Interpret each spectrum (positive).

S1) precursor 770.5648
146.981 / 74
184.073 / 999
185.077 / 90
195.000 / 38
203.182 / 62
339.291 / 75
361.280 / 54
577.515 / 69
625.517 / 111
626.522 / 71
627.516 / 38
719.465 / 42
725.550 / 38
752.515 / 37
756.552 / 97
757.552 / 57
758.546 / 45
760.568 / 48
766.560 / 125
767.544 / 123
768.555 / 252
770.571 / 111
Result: Ion formula probably C43H81NO8P+. Eluted at 13.7 min.
Peaks: 339.291: C21H39O3+ | 626.522: C37H73NO4P+ | 756.552: C42H79NO8P+ | 770.571: C43H81NO8P+ (precursor)

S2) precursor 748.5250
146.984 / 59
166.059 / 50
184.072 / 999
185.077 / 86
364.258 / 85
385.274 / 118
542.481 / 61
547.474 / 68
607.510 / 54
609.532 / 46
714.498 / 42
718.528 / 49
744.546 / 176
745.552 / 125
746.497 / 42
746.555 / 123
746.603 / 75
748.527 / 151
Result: Ion formula probably C43H75NO7P+. Estimated probability 0.73. Eluted at 13.7 min.
Peaks: 364.258: C18H39NO4P+ | 547.474: C35H63O4+ | 607.510: C41H67O3+ | 748.527: C43H75NO7P+ (precursor)

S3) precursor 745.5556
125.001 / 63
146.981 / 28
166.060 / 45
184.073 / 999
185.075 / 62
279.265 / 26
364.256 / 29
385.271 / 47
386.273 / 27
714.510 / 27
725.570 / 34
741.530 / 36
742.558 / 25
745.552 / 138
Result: No formula scored well. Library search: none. Eluted at 13.7 min.

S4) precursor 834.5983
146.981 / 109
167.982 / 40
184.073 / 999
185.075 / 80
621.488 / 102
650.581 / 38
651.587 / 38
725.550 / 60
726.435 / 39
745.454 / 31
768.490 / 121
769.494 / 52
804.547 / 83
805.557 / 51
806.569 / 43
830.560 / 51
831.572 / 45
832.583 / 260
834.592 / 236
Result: Lipid PC 40:6 (C48H84NO8P, [M+H]+); chains and positions are not fixed. This scan alone may not settle the call. Estimated probability 0.91. Eluted at 13.9 min.
Peaks: 725.550: C42H78O7P+ | 804.547: C46H79NO8P+ | 806.569: C46H81NO8P+ | 834.592: C48H85NO8P+ (precursor)

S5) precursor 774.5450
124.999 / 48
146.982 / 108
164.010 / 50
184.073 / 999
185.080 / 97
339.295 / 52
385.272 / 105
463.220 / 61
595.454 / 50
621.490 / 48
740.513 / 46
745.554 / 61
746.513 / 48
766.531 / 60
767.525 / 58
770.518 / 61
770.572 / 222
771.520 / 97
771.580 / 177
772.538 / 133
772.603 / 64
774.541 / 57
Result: Ion formula probably C45H77NO7P+. Likely class: Glycerophospholipids. Estimated probability 0.80. Eluted at 14.0 min.
Peaks: 164.010: C4H7NO4P+ | 463.220: C25H36O6P+ | 746.513: C43H73NO7P+ | 774.541: C45H77NO7P+ (precursor)

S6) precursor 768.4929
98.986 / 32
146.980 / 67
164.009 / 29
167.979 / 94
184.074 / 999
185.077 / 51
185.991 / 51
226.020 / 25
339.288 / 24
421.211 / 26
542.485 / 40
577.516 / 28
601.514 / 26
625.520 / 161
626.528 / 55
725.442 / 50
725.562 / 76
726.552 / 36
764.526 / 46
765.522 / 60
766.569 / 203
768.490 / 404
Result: A weak lead: PC 32:2, C40H76NO8P, [M+K]+. This ion alone may not settle the call. Estimated probability 0.51. Eluted at 14.0 min.

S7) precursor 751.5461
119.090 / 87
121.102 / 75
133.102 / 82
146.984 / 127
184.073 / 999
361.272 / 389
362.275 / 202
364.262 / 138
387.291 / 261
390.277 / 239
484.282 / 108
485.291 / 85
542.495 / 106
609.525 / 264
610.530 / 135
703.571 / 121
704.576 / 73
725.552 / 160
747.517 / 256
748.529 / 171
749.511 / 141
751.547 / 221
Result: Ion formula probably C43H77NO7P+. The selected precursor is its M+1 isotope peak. Estimated probability 0.80. Eluted at 14.0 min.

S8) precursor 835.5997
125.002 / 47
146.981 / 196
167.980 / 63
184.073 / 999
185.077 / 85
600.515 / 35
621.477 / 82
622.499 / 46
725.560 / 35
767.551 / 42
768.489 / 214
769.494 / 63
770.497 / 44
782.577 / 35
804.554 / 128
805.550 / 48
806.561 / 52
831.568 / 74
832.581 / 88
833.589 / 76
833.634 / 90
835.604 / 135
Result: Ion formula probably C47H84N2O8P+. Eluted at 14.1 min.
Peaks: 804.554: C46H79NO8P+ | 805.550: C45H78N2O8P+ | 806.561: C46H81NO8P+ | 835.604: C47H84N2O8P+ (precursor)

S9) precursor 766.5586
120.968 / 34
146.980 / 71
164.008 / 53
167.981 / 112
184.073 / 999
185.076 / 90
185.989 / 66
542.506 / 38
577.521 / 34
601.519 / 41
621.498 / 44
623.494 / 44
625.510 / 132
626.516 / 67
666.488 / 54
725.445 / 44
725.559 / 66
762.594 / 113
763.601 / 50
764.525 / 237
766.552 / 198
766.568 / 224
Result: Ion formula probably C40H81NO10P+. Estimated probability 0.52. Eluted at 14.1 min.
Peaks: 601.519: C39H69O4+ | 626.516: C33H73NO7P+ | 766.552: C40H81NO10P+ (precursor) | 766.568: C40H81NO10P+ (precursor)

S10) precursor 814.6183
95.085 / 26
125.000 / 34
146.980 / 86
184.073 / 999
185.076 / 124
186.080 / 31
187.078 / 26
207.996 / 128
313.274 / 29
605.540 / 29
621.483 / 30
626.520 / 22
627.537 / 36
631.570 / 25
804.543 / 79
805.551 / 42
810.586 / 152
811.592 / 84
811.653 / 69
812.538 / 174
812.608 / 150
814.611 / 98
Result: A weak lead: PC 38:3, C46H86NO8P, [M+H]+. The selected precursor is its M+2 isotope peak. Estimated probability 0.61. Eluted at 14.1 min.

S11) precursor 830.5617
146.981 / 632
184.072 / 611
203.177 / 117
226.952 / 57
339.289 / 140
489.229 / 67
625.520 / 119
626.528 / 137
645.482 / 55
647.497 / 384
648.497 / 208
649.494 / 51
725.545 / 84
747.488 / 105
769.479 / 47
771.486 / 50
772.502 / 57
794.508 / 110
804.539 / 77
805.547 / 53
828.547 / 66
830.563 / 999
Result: Ion formula C46H82NNaO8P+; adduct and structure open. Likely class: Glycerophospholipids. This scan alone may not settle the call. Estimated probability 0.92. Eluted at 14.2 min.
Peaks: 771.486: C43H73NaO8P+ | 830.563: C46H82NNaO8P+ (precursor)

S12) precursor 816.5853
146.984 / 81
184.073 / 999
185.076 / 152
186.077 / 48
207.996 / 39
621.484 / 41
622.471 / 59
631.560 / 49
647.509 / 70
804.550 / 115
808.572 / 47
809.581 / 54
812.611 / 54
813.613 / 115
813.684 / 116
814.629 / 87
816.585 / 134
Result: Ion formula probably C46H84NNaO7P+. This ion alone may not settle the call. Estimated probability 0.51. Eluted at 15.4 min.

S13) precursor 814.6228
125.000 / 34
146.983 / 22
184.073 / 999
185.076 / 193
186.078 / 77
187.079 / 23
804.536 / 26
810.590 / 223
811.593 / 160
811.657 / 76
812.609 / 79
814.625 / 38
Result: Ion C46H89NO8P+, likely [M+H]+ of C46H88NO8P; structure open. Likely class: Glycerophospholipids. This scan alone may not settle the call. Estimated probability 0.80. Eluted at 15.5 min.

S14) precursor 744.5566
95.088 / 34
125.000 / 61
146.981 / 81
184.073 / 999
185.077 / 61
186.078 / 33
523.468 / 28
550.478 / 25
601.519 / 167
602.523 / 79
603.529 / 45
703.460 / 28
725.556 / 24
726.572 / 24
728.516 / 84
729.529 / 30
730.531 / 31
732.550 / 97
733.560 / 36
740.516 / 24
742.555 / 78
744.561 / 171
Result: Ion C41H79NO8P+, likely [M+H]+ of C41H78NO8P; structure open. Likely class: Glycerophospholipids. This scan alone may not settle the call. Estimated probability 0.91. Eluted at 15.6 min.
Peaks: 601.519: C39H69O4+ | 728.516: C40H75NO8P+

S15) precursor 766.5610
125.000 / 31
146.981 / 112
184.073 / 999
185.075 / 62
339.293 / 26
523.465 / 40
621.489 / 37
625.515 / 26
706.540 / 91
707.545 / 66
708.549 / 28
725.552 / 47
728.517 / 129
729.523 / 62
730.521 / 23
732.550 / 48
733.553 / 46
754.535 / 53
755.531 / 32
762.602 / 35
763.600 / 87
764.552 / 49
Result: A weak lead: PC 32:0;O2, C40H80NO10P, [M+H]+. Estimated probability 0.53. Eluted at 15.6 min.
Peaks: 706.540: C38H77NO8P+

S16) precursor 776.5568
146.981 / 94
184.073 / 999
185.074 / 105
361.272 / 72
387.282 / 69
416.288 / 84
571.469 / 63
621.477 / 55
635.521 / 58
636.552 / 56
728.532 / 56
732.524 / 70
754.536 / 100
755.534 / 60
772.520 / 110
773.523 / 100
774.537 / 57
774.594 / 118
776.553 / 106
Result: Ion formula probably C45H79NO7P+. Eluted at 15.7 min.
Peaks: 361.272: C23H37O3+ | 416.288: C22H43NO4P+ | 728.532: C44H75NO5P+ | 732.524: C43H75NO6P+ | 776.553: C45H79NO7P+ (precursor)

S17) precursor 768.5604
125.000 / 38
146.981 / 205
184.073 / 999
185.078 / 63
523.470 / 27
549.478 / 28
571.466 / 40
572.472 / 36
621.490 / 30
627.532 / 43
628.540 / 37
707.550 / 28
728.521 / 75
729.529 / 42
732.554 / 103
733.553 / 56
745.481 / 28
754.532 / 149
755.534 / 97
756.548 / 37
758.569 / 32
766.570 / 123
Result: Ion formula probably C43H79NO8P+. Eluted at 15.9 min.
Peaks: 627.532: C41H71O4+ | 728.521: C40H75NO8P+ | 754.532: C42H77NO8P+

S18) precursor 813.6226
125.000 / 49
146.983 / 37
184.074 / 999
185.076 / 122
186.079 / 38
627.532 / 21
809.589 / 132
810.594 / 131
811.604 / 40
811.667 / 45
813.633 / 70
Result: Likely the lipid PC 38:3 (C46H86NO8P, [M+H]+). The selected precursor is its M+1 isotope peak. Estimated probability 0.87. Eluted at 15.9 min.

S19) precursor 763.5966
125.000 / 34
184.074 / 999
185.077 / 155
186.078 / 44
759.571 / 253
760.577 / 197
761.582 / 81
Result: No formula scored well. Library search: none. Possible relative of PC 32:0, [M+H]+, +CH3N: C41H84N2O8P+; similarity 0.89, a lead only. Eluted at 16.1 min.

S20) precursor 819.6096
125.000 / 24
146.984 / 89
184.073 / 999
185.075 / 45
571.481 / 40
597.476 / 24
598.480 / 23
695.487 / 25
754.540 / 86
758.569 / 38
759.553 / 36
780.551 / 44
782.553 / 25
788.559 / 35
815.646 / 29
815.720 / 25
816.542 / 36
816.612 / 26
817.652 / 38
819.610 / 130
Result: Likely the lipid PC O-40:7 (C48H84NO7P, [M+H]+). The selected precursor is its M+1 isotope peak. Estimated probability 0.89. Eluted at 16.4 min.

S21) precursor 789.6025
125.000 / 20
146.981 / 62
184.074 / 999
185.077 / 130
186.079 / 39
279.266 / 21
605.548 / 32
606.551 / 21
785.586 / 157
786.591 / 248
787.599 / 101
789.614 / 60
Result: Ion formula probably C43H84N2O8P+. Eluted at 16.4 min.

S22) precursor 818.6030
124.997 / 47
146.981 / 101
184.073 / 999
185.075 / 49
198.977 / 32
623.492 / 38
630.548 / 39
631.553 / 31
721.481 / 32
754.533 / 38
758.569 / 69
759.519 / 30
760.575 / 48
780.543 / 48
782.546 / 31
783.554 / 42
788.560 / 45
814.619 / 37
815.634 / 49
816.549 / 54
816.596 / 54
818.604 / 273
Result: Ion C48H85NO7P+, likely [M+H]+ of C48H84NO7P; structure open. Likely class: Glycerophospholipids. Estimated probability 0.80. Eluted at 16.5 min.
Peaks: 788.560: C46H79NO7P+ | 818.604: C48H85NO7P+ (precursor)

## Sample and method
Organism or sample type: Homo sapiens
Instrument: maXis
Extract: ethyl acetate:methanol:water 2:2:1
Material: lung tissue
Clinical group: cystic fibrosis
Dataset: Cystic Fibrosis Human lung tissue
Keywords: cystic fibrosis, human tissue, lung
